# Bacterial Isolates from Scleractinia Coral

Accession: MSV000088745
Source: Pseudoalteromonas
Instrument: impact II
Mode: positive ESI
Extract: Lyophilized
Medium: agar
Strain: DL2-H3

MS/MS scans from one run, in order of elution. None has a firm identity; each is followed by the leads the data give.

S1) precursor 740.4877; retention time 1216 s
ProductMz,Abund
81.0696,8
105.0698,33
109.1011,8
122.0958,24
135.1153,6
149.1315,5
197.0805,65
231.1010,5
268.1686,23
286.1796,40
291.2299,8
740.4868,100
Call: Low-mass fragments fit 122.0958 C8H12N+, 109.1011 C8H13+, 105.0698 C8H9+, 81.0696 C6H9+. Formula candidates: C47H66NO6+ (83% of fragment height). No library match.

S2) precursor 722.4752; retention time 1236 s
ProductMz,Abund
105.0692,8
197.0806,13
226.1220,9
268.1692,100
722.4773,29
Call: Formula candidates: C40H69NO8P+ (89% of fragment height). The first would be C40H68NO8P as [M+H]+. Under C40H69NO8P+: assigned ions: 268.1692 C18H22NO+, 226.1220 C15H16NO+, 197.0806 C10H13O4+, 105.0692 C8H9+. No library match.

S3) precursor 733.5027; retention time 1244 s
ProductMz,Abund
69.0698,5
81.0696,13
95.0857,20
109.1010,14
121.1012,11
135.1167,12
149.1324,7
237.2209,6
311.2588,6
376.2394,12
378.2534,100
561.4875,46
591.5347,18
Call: Likely formula C39H73O10P ([M+H]+, ion C39H74O10P+). Class: Glycerophospholipids. Estimated probability 0.92.
Fragment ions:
- 69.0698: C5H9+
- 81.0696: C6H9+
- 95.0857: C7H11+
- 109.1010: C8H13+
- 121.1012: C9H13+
- 135.1167: C10H15+
- 149.1324: C11H17+
- 237.2209: C16H29O+
- 311.2588: C19H35O3+
- 376.2394: C26H32O2+•
- 561.4875: C36H65O4+
- 591.5347: C38H71O4+

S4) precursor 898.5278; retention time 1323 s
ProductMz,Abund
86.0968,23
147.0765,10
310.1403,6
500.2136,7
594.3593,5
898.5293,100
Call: Low-mass fragments fit 147.0765 C5H11N2O3+, 86.0968 C5H12N+. Commonly read as 86.0968 (leucine or isoleucine immonium), though other structures fit. No confident formula. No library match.

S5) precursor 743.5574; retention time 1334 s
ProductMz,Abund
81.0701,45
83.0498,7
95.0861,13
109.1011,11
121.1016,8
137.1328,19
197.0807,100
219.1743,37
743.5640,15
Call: Formula candidates: C42H80O8P+ (100% of fragment height); C44H75N2O7+ (100% of fragment height). The first would be C42H79O8P as [M+H]+. Under C42H80O8P+: main product ions: 219.1743 C15H23O+, 197.0807 C10H13O4+, 137.1328 C10H17+, 121.1016 C9H13+, 109.1011 C8H13+, 95.0861 C7H11+, 83.0498 C5H7O+, 81.0701 C6H9+. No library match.

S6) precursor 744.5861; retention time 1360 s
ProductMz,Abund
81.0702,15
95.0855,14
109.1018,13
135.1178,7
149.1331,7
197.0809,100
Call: Tentative composition C42H83NO7P+. Estimated probability 0.51.
Fragment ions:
- 81.0702: C6H9+
- 95.0855: C7H11+
- 109.1018: C8H13+
- 149.1331: C11H17+
- 197.0809: C10H13O4+
